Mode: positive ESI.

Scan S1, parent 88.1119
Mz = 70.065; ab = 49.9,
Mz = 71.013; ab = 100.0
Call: The ion is C5H14N+. A better scan would help confirm this. The spectrum may be mixed. tR 26.6 min. CE 53.

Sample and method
Organism: Rattus norvegicus
MS platform: Thermo Q Exactive Orbitrap
Material: serum
Health: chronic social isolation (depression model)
Treatment: vehicle (saline)
Time: 3 weeks treatment
Sample: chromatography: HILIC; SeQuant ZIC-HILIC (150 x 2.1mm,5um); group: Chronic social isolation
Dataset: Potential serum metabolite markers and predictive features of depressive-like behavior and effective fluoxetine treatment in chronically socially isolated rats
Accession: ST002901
